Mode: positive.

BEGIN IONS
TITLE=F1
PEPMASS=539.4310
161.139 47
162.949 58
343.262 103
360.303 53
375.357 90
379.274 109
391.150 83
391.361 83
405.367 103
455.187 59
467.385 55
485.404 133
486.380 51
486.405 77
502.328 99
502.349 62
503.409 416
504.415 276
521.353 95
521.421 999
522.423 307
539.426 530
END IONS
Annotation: Precursor loses H2O to 521.421, 2 H2O to 503.409. No formula scored well. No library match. Retention 88 s.

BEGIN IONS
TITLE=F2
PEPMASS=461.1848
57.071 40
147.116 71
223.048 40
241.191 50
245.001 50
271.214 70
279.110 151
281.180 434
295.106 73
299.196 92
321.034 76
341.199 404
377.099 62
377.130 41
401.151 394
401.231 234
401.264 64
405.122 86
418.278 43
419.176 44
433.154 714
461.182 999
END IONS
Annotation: Precursor loses C2H4 to 433.154, C4H8 to 405.122. No formula scored well. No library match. Retention 106 s.

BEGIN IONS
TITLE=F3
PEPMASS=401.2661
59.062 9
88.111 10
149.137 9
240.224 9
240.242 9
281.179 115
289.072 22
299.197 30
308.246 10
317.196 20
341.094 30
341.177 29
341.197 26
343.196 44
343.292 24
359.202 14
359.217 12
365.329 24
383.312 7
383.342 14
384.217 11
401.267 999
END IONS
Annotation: Composition C20H42KO5+; not identified further. Another ion of the same compound would help confirm this. Retention 111 s.

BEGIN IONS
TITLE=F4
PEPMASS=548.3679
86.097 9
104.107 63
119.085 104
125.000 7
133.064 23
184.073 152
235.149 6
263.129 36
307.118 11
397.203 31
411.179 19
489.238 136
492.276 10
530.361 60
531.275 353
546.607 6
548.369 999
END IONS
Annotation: Composition C28H55NO7P+; not identified further. Retention 122 s.

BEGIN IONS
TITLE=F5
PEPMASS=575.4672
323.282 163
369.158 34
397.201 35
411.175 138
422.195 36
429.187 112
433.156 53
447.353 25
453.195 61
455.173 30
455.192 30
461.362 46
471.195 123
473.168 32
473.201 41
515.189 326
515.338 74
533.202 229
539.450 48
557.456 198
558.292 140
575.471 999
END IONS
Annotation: Best ion formula, uncertain: C36H63O5+. This scan alone may not settle the call. Retention 130 s.

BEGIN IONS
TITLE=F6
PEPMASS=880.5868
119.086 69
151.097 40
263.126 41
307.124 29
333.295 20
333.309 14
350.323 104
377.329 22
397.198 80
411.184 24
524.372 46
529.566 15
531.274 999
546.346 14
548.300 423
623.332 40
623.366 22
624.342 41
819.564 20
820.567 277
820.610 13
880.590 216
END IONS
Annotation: Precursor loses C2H4O2 to 820.567. Low-mass fragments fit 119.086 C9H11+. No formula scored well. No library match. Retention 138 s.

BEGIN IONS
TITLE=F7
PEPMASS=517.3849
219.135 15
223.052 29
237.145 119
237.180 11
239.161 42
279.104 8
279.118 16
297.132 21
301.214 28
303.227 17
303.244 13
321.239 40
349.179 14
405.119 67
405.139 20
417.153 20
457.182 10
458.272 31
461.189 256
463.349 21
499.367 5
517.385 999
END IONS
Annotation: Best ion formula, uncertain: C30H54NaO5+. Retention 139 s.

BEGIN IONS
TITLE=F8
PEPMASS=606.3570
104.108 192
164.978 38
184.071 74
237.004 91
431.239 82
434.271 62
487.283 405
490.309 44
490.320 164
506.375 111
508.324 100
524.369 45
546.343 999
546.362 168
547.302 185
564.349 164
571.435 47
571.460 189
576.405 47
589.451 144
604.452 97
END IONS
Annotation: Precursor loses C2H2O to 564.349. Low-mass fragments fit 104.108 C5H14NO+. No formula scored well. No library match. Retention 145 s.

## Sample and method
This injection: method: reversed phase LC-QTOF; run type: pooled QC
Project: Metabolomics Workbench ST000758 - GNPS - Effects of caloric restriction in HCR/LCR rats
